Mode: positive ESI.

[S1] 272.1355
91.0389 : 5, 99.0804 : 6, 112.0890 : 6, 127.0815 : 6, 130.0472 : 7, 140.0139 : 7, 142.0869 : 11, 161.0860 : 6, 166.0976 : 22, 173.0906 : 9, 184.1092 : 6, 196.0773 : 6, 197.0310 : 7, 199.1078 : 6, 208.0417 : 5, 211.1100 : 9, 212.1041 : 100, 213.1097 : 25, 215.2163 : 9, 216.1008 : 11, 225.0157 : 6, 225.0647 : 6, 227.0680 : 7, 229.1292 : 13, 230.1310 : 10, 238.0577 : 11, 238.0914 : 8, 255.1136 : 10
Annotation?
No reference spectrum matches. Formula: undetermined. Neutral losses: HNCO to 229.1292. By mass alone: 166.0976 C8H12N3O+, 99.0804 C6H11O+, 91.0389 C3H7O3+. Observed at 2.1 min.

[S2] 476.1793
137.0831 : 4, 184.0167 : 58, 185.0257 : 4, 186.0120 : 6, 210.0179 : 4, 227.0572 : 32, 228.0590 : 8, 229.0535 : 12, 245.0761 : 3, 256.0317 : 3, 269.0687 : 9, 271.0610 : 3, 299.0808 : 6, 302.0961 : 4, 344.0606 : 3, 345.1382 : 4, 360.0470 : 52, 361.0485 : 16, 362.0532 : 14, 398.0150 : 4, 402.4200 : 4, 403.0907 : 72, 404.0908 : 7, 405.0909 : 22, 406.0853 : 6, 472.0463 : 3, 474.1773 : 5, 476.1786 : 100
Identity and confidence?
Ion formula probably C20H31ClN3O8+. Observed at 2.4 min.

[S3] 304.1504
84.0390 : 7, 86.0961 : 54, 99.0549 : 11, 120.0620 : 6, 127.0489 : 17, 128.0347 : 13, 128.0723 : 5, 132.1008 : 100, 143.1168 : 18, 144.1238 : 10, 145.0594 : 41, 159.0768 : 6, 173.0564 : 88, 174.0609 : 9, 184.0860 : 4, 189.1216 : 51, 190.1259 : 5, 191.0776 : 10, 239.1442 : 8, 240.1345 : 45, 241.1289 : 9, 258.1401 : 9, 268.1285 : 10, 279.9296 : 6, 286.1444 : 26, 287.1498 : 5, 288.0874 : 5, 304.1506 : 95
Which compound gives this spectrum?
Composition C12H22N3O6+; not identified further. This scan alone may not settle the call. Observed at 2.2 min.
Candidates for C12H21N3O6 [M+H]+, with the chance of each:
- 0.12 Gly-Asp-Ile, CCC(C)C(NC(=O)C(CC(=O)O)NC(=O)CN)C(=O)O
- 0.10 Gly-Asp-Leu, CC(C)CC(NC(=O)C(CC(=O)O)NC(=O)CN)C(=O)O
- 0.09 Asp-Gly-Ile, CCC(C)C(NC(=O)CNC(=O)C(N)CC(=O)O)C(=O)O
- 0.07 Asp-Gly-Leu, CC(C)CC(NC(=O)CNC(=O)C(N)CC(=O)O)C(=O)O
- 0.62 not listed

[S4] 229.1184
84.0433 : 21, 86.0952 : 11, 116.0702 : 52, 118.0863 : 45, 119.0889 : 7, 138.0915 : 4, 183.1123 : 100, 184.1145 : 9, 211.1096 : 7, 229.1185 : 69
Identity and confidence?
[M+H]+ of C10H16N2O4; a weak lead is Pyroglutamylvaline, CC(C)C(NC(=O)C1CCC(=O)N1)C(=O)O or something close to it. Class: Carboxylic acids and derivatives. This scan alone may not settle the call. Observed at 2.3 min.
Candidates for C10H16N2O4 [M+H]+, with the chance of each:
- 0.57 Pyroglutamylvaline, CC(C)C(NC(=O)C1CCC(=O)N1)C(=O)O
- 0.04 3-(3,6-dioxo-5-propan-2-ylpiperazin-2-yl)propanoic acid, CC(C)C1NC(=O)C(CCC(=O)O)NC1=O
- 0.39 not listed

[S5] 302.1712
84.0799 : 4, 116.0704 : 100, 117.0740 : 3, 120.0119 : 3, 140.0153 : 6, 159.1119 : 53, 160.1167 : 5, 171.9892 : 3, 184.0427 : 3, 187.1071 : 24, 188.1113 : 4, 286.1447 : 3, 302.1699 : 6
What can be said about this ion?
Ion C13H24N3O5+, likely [M+H]+ of C13H23N3O5; structure open. This scan alone may not settle the call. Observed at 2.3 min.
Candidates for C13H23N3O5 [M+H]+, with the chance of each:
- 0.16 CC(C)CC(NC(=O)CN)C(=O)N1CC(O)CC1C(=O)O
- 0.03 CCC(C)C(NC(=O)CN)C(=O)N1CC(O)CC1C(=O)O (in silico)
- 0.81 not listed

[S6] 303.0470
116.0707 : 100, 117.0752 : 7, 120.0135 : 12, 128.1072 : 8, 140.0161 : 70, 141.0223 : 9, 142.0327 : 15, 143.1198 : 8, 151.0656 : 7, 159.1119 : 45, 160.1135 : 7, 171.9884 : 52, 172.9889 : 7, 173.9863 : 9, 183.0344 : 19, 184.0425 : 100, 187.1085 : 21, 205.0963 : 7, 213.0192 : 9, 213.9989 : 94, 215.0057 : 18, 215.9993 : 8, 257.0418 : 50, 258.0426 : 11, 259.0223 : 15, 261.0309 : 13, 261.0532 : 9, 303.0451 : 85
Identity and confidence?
Ion formula probably C11H15N2O4S2+. Observed at 2.3 min.

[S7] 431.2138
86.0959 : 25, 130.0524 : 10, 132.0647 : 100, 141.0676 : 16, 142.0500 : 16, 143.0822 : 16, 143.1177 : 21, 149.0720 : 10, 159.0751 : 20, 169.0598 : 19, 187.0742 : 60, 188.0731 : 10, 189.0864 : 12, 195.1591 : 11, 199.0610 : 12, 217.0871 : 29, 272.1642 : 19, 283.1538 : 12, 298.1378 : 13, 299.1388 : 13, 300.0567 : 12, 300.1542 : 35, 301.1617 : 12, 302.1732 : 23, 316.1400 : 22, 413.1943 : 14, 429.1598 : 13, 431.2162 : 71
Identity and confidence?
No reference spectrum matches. Formula: undetermined. By mass alone: 143.1177 C7H15N2O+, 142.0500 C6H8NO3+, 86.0959 C5H12N+. Possible markers: 86.0959 (leucine or isoleucine immonium). Observed at 2.4 min.

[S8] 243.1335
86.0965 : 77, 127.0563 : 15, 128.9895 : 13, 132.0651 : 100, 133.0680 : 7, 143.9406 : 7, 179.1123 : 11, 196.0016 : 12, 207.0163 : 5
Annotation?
Ion formula probably C11H19N2O4+. This scan alone may not settle the call. Observed at 1.7 min.
Candidates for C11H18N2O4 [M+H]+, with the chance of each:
- 0.22 Pyroglutamylleucine, CC(C)CC(NC(=O)C1CCC(=O)N1)C(=O)O
- 0.78 not listed

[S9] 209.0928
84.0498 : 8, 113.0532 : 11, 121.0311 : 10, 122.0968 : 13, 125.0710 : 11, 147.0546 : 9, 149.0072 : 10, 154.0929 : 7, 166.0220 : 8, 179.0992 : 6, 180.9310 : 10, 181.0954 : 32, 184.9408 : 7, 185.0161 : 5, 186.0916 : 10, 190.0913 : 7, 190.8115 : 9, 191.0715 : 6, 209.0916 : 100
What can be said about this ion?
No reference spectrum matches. Formula: undetermined. By mass alone: 147.0546 C8H7N2O+, 125.0710 C6H9N2O+. Observed at 2.0 min.

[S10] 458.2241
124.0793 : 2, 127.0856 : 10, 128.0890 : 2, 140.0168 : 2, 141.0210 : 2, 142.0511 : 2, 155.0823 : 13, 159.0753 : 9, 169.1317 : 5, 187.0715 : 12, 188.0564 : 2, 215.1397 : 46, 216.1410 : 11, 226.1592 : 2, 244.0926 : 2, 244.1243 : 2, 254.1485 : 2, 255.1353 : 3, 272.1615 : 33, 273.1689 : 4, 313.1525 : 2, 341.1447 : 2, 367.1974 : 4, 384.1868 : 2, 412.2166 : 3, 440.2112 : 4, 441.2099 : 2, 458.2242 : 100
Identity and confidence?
Ion formula probably C19H32N5O8+. Observed at 2.4 min.

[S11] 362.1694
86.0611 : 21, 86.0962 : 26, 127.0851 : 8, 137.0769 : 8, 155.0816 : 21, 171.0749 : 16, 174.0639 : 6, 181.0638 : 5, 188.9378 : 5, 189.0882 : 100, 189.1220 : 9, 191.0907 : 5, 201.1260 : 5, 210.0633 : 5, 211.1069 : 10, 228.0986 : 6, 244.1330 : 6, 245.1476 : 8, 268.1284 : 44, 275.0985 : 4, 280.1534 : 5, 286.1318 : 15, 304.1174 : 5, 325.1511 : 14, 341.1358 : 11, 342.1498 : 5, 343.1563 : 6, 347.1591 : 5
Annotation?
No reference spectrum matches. Formula: undetermined. By mass alone: 155.0816 C7H11N2O2+, 86.0962 C5H12N+. Possible markers: 86.0962 (leucine or isoleucine immonium). Observed at 2.2 min.

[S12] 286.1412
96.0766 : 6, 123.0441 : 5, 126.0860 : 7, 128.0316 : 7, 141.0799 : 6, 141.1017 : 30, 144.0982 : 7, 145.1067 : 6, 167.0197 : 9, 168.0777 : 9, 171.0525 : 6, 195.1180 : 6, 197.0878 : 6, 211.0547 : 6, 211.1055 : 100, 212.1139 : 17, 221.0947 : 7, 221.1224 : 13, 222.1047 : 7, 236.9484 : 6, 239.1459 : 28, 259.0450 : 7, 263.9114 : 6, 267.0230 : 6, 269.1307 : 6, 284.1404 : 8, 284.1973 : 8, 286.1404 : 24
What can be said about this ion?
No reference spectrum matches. Formula: undetermined. By mass alone: 141.1017 C7H13N2O+, 123.0441 C7H7O2+. Observed at 2.3 min.

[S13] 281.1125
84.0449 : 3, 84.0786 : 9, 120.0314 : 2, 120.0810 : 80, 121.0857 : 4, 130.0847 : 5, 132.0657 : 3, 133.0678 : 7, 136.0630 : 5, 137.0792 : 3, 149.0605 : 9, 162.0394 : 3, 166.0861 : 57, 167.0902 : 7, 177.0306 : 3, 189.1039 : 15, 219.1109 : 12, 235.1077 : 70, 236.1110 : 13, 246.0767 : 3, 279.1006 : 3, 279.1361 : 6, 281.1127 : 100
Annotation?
[M+H]+ of C13H16N2O5; probably Asp-Phe, NC(CC(=O)O)C(=O)NC(Cc1ccccc1)C(=O)O or a near isomer. Observed at 2.3 min.
Candidates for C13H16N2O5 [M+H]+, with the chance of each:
- 0.30 beta-aspartyl-phenylalanine, NC(CC(=O)NC(Cc1ccccc1)C(=O)O)C(=O)O
- 0.15 Asp-Phe, NC(CC(=O)O)C(=O)NC(Cc1ccccc1)C(=O)O
- 0.55 not listed

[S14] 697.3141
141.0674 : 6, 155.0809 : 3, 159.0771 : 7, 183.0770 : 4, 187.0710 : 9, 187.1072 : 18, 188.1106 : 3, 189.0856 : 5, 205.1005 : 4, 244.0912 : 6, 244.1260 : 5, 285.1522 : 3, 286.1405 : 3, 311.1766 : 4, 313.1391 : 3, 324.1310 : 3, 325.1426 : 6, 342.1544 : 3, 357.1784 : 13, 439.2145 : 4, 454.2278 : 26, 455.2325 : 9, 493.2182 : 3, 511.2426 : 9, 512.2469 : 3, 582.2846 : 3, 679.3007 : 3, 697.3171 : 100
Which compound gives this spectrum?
Ion C29H45N8O12+, likely [M+H]+ of C29H44N8O12; structure open. This scan alone may not settle the call. Observed at 2.3 min.

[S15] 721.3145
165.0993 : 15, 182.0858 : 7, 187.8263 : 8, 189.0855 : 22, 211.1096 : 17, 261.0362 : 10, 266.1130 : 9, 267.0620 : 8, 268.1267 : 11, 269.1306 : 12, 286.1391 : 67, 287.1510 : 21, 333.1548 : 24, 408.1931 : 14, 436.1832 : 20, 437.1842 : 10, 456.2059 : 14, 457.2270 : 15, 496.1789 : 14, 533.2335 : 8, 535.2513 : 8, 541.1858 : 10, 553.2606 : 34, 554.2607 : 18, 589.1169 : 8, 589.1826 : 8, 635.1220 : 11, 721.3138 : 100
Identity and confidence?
Ion C31H45N8O12+, likely [M+H]+ of C31H44N8O12; structure open. This scan alone may not settle the call. Observed at 2.4 min.

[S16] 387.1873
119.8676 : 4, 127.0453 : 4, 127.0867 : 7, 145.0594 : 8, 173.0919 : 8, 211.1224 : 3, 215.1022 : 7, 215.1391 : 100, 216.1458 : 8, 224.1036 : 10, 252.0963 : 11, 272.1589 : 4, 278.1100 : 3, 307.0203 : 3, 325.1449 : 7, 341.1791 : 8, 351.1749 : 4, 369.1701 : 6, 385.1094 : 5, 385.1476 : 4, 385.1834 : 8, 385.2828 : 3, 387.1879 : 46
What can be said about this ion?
Ion C16H27N4O7+, likely [M+H]+ of C16H26N4O7; structure open. Observed at 2.2 min.
Candidates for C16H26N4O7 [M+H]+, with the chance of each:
- 0.05 CCCC(NC(=O)C1CCCN1C(=O)C(CC(=O)O)NC(=O)CN)C(=O)O (in silico)
- 0.05 CC(C)C(NC(=O)C1CCCN1C(=O)CNC(=O)C(N)CC(=O)O)C(=O)O (in silico)
- 0.04 CC(C)C(NC(=O)C1CCCN1C(=O)C(CC(=O)O)NC(=O)CN)C(=O)O (in silico)
- 0.04 Asp-Val-Gly-Pro, CC(C)C(NC(=O)C(N)CC(=O)O)C(=O)NCC(=O)N1CCCC1C(=O)O
- 0.82 not listed

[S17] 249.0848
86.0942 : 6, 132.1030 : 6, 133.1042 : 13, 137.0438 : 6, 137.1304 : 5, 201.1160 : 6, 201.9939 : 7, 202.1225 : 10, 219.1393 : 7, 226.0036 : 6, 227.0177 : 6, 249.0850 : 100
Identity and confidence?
Composition C10H14N2NaO4+; not identified further. This ion alone may not settle the call. Observed at 2.1 min.

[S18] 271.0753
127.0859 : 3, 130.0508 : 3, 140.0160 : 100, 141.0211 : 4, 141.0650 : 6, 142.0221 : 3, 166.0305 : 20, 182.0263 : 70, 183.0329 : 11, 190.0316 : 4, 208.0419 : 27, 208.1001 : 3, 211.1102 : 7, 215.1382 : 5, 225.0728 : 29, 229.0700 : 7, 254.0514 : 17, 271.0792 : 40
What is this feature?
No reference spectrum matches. Candidate ion formulas, none certain: C11H15N2O4S+ 0.76. The first would be C11H14N2O4S as [M+H]+. Observed at 1.9 min.

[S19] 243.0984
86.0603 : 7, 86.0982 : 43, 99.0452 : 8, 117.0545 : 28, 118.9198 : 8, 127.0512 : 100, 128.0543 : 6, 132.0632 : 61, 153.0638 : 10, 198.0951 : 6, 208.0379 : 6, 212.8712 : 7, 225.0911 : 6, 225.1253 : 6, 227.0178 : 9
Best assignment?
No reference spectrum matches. Formula: undetermined. By mass alone: 117.0545 C5H9O3+, 86.0603 C4H8NO+. Observed at 1.9 min.

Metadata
Organism or sample type: Homo sapiens
Acquired on: maXis
Study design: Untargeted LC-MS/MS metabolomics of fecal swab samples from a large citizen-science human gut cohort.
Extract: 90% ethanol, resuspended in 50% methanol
Clinical group: unhealthy (not otherwise specified)
Material: feces
Data set: AmericanGut3K dataset
